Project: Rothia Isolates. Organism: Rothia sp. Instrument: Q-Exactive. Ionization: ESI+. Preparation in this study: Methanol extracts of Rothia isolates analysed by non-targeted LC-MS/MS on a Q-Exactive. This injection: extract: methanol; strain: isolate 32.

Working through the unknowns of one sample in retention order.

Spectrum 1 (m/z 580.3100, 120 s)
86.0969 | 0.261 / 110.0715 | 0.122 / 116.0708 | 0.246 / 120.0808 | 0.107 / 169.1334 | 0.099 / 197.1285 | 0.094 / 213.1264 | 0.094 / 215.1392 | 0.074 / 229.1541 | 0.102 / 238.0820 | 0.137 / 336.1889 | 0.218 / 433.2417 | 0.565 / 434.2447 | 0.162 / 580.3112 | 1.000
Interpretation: Likely CC(C)C(N)C(=O)NC(C(=O)N1CCCC1C(=O)N1CCCC1C(=O)NC(Cc1ccccc1)C(=O)O)C(C)C or a close isomer (C29H43N5O6, [M+Na]+). Class: Polypeptides. Another ion of the same compound would help confirm this.
Peak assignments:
  86.0969 = C5H12N+
  110.0715 = C5H8N3+
  116.0708 = C5H10NO2+
  120.0808 = C8H10N+
  169.1334 = C9H17N2O+
  197.1285 = C10H17N2O2+
  215.1392 = C10H19N2O3+
  229.1541 = C11H21N2O3+
  238.0820 = C10H12N3O4+
  433.2417 = C20H34N4NaO5+
  580.3112 = C29H43N5NaO6+ precursor

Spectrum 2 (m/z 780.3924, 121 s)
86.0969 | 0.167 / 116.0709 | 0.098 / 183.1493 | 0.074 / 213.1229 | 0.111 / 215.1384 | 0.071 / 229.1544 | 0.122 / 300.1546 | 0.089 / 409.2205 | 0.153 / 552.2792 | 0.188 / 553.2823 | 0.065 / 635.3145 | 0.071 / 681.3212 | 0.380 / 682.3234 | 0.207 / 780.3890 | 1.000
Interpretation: Ion C37H55N7NaO10+, likely [M+Na]+ of C37H55N7O10; structure open. A better scan would help confirm this.
Peak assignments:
  86.0969 = C5H12N+
  116.0709 = C5H10NO2+
  183.1493 = C10H19N2O+
  213.1229 = C10H17N2O3+
  215.1384 = C10H19N2O3+
  229.1544 = C11H21N2O3+
  635.3145 = C31H44N6NaO7+
  681.3212 = C32H46N6NaO9+ (C5H9NO lost)
  780.3890 = C37H55N7NaO10+ precursor
Possible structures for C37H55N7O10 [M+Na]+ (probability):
  CC(NC(=O)C(N)C(C)C)C(=O)N1CCCC1C(=O)NC(Cc1ccccc1)C(=O)N1CCCC1C(=O)NC(CCC(=O)O)C(=O)NC(C(=O)O)C(C)C (in silico) (15%)
  none of these (85%)

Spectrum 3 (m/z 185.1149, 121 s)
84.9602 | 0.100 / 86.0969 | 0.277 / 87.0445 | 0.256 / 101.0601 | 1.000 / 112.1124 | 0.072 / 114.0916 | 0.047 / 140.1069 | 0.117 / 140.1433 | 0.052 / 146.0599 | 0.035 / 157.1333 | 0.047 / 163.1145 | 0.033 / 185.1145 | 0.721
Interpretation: By mass alone: 140.1069 C8H14NO+, 112.1124 C7H14N+.

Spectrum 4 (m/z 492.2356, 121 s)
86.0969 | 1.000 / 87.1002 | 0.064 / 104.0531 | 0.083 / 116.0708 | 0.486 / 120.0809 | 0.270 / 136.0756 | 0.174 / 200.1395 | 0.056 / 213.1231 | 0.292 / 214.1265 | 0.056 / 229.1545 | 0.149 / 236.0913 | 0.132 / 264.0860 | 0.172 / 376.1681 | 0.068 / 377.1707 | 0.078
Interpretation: By mass alone: 136.0756 C8H10NO+, 120.0809 C8H10N+, 116.0708 C5H10NO2+, 86.0969 C5H12N+. Commonly read as 136.0756 (tyrosine immonium), 120.0809 (phenylalanine immonium), 86.0969 (leucine or isoleucine immonium), though other structures fit.

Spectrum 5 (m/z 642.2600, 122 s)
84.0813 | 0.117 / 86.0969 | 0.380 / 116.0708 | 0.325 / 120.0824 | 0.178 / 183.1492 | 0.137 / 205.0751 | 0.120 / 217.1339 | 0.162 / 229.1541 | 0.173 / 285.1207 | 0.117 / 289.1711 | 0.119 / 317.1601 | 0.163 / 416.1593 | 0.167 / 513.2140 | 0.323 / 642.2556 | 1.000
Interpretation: By mass alone: 116.0708 C5H10NO2+, 86.0969 C5H12N+, 84.0813 C5H10N+. Commonly read as 86.0969 (leucine or isoleucine immonium), 84.0813 (lysine or pipecolate immonium), though other structures fit.

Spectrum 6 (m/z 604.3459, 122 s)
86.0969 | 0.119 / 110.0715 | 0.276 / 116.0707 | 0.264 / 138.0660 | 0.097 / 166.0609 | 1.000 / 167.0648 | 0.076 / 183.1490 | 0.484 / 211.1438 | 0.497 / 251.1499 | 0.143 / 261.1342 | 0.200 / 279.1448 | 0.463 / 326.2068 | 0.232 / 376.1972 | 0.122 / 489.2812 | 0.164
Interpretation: Ion C29H46N7O7+, likely [M+H]+ of C29H45N7O7; structure open. Class: Polypeptides.
Peak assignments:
  86.0969 = C5H12N+
  110.0715 = C5H8N3+
  116.0707 = C5H10NO2+
  138.0660 = C6H8N3O+
  166.0609 = C7H8N3O2+
  183.1490 = C10H19N2O+
  211.1438 = C11H19N2O2+
  251.1499 = C12H19N4O2+
  326.2068 = C16H28N3O4+
  376.1972 = C18H26N5O4+
  489.2812 = C24H37N6O5+

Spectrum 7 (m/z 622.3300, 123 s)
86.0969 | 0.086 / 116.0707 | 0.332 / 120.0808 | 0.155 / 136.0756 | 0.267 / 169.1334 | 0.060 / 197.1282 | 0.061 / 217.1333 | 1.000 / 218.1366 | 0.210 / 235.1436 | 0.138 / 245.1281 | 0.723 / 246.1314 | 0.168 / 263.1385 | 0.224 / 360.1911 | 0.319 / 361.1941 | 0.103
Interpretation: By mass alone: 169.1334 C9H17N2O+, 136.0756 C8H10NO+, 120.0808 C8H10N+, 116.0707 C5H10NO2+, 86.0969 C5H12N+. Commonly read as 136.0756 (tyrosine immonium), 120.0808 (phenylalanine immonium), though other structures fit.

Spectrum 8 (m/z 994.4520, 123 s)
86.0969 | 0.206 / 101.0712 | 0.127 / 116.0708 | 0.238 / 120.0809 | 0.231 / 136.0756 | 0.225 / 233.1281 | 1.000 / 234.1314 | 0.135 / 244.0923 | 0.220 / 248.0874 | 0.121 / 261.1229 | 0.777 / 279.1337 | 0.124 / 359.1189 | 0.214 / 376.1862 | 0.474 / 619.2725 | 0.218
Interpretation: By mass alone: 136.0756 C8H10NO+, 120.0809 C8H10N+, 116.0708 C5H10NO2+, 101.0712 C4H9N2O+, 86.0969 C5H12N+. Commonly read as 136.0756 (tyrosine immonium), 120.0809 (phenylalanine immonium), 86.0969 (leucine or isoleucine immonium), though other structures fit.

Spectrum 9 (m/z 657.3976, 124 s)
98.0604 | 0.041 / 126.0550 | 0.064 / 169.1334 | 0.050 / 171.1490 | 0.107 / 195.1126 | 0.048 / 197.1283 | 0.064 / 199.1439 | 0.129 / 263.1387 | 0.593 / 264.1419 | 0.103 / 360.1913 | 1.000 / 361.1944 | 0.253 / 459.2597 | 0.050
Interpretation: Likely CC(C)C(N)C(=O)NC(C(=O)NC(C(=O)N1CCCC1C(=O)N1CCCC1C(=O)NC(Cc1ccccc1)C(=O)O)C(C)C)C(C)C or a close isomer (C34H52N6O7, [M+H]+). Class: Polypeptides.
Peak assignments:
  98.0604 = C5H8NO+
  126.0550 = C6H8NO2+
  169.1334 = C9H17N2O+
  171.1490 = C9H19N2O+
  195.1126 = C10H15N2O2+
  197.1283 = C10H17N2O2+
  199.1439 = C10H19N2O2+
  263.1387 = C14H19N2O3+
  360.1913 = C19H26N3O4+
  459.2597 = C24H35N4O5+
Possible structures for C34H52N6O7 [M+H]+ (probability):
  CC(C)C(N)C(=O)NC(C(=O)NC(C(=O)N1CCCC1C(=O)N1CCCC1C(=O)NC(Cc1ccccc1)C(=O)O)C(C)C)C(C)C (72%)
  none of these (28%)

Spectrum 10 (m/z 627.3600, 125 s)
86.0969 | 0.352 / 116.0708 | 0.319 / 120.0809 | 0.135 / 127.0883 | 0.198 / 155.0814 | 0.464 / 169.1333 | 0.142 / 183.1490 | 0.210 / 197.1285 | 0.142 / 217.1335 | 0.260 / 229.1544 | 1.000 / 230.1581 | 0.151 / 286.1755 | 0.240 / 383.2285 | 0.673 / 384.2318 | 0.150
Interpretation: By mass alone: 169.1333 C9H17N2O+, 155.0814 C7H11N2O2+, 120.0809 C8H10N+, 116.0708 C5H10NO2+, 86.0969 C5H12N+. Commonly read as 86.0969 (leucine or isoleucine immonium), though other structures fit.

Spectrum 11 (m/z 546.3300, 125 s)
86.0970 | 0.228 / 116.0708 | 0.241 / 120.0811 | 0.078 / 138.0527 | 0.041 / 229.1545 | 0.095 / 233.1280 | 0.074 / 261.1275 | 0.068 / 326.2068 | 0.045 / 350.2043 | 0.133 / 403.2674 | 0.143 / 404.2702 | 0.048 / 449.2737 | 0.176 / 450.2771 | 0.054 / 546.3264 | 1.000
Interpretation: By mass alone: 120.0811 C8H10N+, 116.0708 C5H10NO2+, 86.0970 C5H12N+. Commonly read as 120.0811 (phenylalanine immonium), 86.0970 (leucine or isoleucine immonium), though other structures fit.

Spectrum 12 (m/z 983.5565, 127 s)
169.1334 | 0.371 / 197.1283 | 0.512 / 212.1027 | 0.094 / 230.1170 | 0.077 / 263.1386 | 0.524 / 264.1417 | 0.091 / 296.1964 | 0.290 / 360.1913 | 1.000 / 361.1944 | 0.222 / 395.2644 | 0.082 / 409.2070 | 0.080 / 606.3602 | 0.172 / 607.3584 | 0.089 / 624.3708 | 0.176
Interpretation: Ion C48H75N10O12+, likely [M+H]+ of C48H74N10O12; structure open. Class: Polypeptides.
Peak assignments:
  169.1334 = C9H17N2O+
  197.1283 = C10H17N2O2+
  212.1027 = C9H14N3O3+
  230.1170 = C14H16NO2+
  263.1386 = C14H19N2O3+
  296.1964 = C15H26N3O3+
  360.1913 = C19H26N3O4+

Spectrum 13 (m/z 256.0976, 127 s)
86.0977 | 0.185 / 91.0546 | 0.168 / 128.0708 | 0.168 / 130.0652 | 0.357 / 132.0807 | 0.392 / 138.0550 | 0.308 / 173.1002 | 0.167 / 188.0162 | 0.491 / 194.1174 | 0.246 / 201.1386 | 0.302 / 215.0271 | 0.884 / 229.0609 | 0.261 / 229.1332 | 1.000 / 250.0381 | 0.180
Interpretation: By mass alone: 138.0550 C7H8NO2+, 132.0807 C9H10N+, 130.0652 C9H8N+, 91.0546 C7H7+. Commonly read as 130.0652 (indole methylene), 91.0546 (benzyl or tropylium), though other structures fit.

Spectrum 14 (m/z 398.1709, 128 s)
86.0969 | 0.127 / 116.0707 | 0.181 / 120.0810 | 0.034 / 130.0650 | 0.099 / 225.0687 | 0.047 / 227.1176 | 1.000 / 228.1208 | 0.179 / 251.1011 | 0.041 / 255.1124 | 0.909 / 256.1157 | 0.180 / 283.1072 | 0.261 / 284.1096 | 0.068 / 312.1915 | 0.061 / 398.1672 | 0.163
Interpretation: Ion C21H24N3O5+, likely [M+H]+ of C21H23N3O5; structure open.
Peak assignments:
  86.0969 = C5H12N+
  116.0707 = C5H10NO2+
  130.0650 = C9H8N+
  227.1176 = C14H15N2O+
  255.1124 = C15H15N2O2+
  283.1072 = C16H15N2O3+
  398.1672 = C21H24N3O5+ precursor
Possible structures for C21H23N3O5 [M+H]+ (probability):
  O=C(Cc1c[nH]c2ccccc12)C(=O)N1CCCC1C(=O)N1CCCC1C(=O)O (in silico) (21%)
  none of these (79%)

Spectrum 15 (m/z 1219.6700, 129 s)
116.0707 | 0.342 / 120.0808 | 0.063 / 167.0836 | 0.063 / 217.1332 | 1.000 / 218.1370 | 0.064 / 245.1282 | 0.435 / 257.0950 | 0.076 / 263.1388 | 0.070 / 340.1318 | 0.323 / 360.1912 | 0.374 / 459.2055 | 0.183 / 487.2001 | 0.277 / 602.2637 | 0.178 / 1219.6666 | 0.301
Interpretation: By mass alone: 120.0808 C8H10N+, 116.0707 C5H10NO2+.

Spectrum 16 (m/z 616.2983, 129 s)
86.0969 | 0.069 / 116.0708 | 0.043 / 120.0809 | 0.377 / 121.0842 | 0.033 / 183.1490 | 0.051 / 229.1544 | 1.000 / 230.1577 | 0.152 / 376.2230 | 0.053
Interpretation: Ion C30H42N5O9+, likely [M+H]+ of C30H41N5O9; structure open.
Peak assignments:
  86.0969 = C5H12N+
  116.0708 = C5H10NO2+
  120.0809 = C8H10N+
  183.1490 = C10H19N2O+
  229.1544 = C11H21N2O3+
  376.2230 = C20H30N3O4+
Possible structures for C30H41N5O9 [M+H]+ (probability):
  CCC(C)C(NC(=O)C1CCCN1C(=O)C(Cc1ccccc1)NC(=O)C(CCC(=O)O)NC(=O)C1CCC(=O)N1)C(=O)O (in silico) (7%)
  CC(C)CC(NC(=O)C1CCCN1C(=O)C(Cc1ccccc1)NC(=O)C(CCC(=O)O)NC(=O)C1CCC(=O)N1)C(=O)O (in silico) (4%)
  none of these (89%)

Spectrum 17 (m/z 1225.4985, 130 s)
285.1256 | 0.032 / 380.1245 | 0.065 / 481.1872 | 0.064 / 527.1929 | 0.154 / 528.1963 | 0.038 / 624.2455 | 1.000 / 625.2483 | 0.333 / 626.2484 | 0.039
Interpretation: Ion formula C58H78N10NaO14S2+; adduct and structure open. Another ion of the same compound would help confirm this. Some main peaks are unassigned, so the spectrum may be mixed.

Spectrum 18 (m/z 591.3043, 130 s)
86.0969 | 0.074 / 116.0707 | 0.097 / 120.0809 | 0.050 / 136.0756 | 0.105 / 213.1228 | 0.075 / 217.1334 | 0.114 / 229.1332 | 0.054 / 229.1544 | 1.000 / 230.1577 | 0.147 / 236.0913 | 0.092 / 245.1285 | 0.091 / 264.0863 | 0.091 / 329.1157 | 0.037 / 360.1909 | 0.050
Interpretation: By mass alone: 136.0756 C8H10NO+, 120.0809 C8H10N+, 116.0707 C5H10NO2+, 86.0969 C5H12N+.

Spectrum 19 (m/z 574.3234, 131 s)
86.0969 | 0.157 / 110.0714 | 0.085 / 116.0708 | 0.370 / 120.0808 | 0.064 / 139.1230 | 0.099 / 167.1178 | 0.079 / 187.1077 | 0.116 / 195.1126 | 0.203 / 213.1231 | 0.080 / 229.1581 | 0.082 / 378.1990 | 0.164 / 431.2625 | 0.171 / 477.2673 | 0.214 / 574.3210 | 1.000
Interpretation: By mass alone: 167.1178 C9H15N2O+, 139.1230 C8H15N2+, 120.0808 C8H10N+, 116.0708 C5H10NO2+, 110.0714 C5H8N3+, 86.0969 C5H12N+. Commonly read as 120.0808 (phenylalanine immonium), 110.0714 (histidine immonium), 86.0969 (leucine or isoleucine immonium), though other structures fit.

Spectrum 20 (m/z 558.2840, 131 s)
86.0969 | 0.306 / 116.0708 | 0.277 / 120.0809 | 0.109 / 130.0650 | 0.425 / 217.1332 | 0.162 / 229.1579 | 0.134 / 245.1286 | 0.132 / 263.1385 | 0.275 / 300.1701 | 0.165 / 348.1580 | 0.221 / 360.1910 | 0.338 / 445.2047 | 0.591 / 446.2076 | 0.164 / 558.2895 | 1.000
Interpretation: By mass alone: 130.0650 C9H8N+, 120.0809 C8H10N+, 116.0708 C5H10NO2+, 86.0969 C5H12N+. Commonly read as 130.0650 (indole methylene), 120.0809 (phenylalanine immonium), 86.0969 (leucine or isoleucine immonium), though other structures fit. Candidate ion formulas, none certain: C26H44N3O8S+, score 0.08.

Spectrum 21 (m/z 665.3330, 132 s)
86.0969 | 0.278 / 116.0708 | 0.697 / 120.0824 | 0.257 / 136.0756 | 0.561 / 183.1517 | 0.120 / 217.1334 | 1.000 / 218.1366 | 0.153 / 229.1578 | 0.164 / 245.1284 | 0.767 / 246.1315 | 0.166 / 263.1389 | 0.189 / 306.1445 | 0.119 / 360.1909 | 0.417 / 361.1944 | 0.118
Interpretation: By mass alone: 136.0756 C8H10NO+, 116.0708 C5H10NO2+, 86.0969 C5H12N+. Commonly read as 136.0756 (tyrosine immonium), 86.0969 (leucine or isoleucine immonium), though other structures fit.

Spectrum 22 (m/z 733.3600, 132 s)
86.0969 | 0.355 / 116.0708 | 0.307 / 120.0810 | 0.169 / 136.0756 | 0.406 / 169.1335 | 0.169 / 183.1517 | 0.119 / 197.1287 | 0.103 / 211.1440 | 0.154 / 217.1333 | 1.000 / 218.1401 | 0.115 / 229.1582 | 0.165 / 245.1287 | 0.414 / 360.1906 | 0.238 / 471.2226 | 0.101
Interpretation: By mass alone: 169.1335 C9H17N2O+, 136.0756 C8H10NO+, 120.0810 C8H10N+, 116.0708 C5H10NO2+, 86.0969 C5H12N+. Commonly read as 136.0756 (tyrosine immonium), 120.0810 (phenylalanine immonium), 86.0969 (leucine or isoleucine immonium), though other structures fit.

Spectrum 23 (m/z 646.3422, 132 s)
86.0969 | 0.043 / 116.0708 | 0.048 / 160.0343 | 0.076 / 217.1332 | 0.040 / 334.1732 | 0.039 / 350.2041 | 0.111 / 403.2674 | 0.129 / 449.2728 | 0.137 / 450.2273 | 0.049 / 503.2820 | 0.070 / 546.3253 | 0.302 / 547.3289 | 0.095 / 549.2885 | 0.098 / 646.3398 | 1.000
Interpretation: By mass alone: 116.0708 C5H10NO2+, 86.0969 C5H12N+.

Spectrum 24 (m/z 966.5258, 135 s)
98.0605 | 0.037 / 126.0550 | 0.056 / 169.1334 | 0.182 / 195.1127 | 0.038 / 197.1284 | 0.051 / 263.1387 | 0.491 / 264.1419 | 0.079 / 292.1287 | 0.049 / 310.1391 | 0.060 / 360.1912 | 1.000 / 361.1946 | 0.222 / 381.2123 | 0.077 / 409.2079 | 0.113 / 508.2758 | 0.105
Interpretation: Ion C48H72N9O12+, likely [M+H]+ of C48H71N9O12; structure open.
Peak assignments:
  126.0550 = C6H8NO2+
  169.1334 = C9H17N2O+
  197.1284 = C10H17N2O2+
  263.1387 = C14H19N2O3+
  292.1287 = C14H18N3O4+
  310.1391 = C14H20N3O5+
  360.1912 = C19H26N3O4+

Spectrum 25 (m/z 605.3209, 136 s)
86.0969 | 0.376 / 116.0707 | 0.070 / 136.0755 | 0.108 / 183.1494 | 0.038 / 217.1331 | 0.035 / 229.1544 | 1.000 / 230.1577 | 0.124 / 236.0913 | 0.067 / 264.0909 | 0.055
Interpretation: By mass alone: 136.0755 C8H10NO+, 116.0707 C5H10NO2+, 86.0969 C5H12N+. Commonly read as 86.0969 (leucine or isoleucine immonium), though other structures fit.

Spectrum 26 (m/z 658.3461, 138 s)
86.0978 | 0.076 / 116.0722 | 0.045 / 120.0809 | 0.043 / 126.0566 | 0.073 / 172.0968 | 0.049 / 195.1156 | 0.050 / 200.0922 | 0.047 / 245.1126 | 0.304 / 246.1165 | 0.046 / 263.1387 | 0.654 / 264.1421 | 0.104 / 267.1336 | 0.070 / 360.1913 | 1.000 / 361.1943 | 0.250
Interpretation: Ion C33H48N5O9+, likely [M+H]+ of C33H47N5O9; structure open.
Peak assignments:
  120.0809 = C8H10N+
  172.0968 = C8H14NO3+
  245.1126 = C10H17N2O5+
  263.1387 = C14H19N2O3+
  267.1336 = C13H19N2O4+
  360.1913 = C19H26N3O4+

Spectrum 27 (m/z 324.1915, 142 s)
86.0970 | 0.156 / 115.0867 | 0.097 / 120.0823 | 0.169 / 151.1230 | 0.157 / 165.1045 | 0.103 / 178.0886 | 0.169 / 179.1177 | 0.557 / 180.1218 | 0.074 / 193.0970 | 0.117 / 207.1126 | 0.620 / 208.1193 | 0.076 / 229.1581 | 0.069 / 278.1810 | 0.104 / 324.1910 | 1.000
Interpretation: Ion C16H26N3O4+, likely [M+H]+ of C16H25N3O4; structure open.
Peak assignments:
  86.0970 = C5H12N+
  115.0867 = C5H11N2O+
  151.1230 = C9H15N2+
  179.1177 = C10H15N2O+
  193.0970 = C10H13N2O2+
  207.1126 = C11H15N2O2+
  229.1581 = C14H19N3+•
  324.1910 = C16H26N3O4+ precursor

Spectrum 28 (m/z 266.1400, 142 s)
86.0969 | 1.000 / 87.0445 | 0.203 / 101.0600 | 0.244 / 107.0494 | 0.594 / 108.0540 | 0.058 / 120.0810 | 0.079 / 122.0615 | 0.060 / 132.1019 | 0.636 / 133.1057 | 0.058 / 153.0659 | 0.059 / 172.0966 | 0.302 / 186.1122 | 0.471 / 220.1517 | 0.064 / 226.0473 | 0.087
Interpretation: By mass alone: 172.0966 C8H14NO3+, 132.1019 C6H14NO2+, 120.0810 C8H10N+, 107.0494 C7H7O+, 101.0600 C5H9O2+, 87.0445 C4H7O2+, 86.0969 C5H12N+. Commonly read as 86.0969 (leucine or isoleucine immonium), though other structures fit.

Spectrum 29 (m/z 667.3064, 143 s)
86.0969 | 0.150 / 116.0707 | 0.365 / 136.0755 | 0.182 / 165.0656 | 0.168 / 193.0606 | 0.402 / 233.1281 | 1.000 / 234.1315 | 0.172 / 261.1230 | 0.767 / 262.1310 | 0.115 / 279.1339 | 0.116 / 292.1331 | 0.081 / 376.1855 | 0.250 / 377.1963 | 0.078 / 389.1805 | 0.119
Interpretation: Tentative composition C33H43N6O9+. The call may need more than this one scan.
Peak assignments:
  86.0969 = C5H12N+
  116.0707 = C5H10NO2+
  136.0755 = C8H10NO+
  165.0656 = C8H9N2O2+
  193.0606 = C9H9N2O3+
  233.1281 = C13H17N2O2+
  261.1230 = C14H17N2O3+
  262.1310 = C14H18N2O3+•
  279.1339 = C14H19N2O4+
  292.1331 = C19H18NO2+
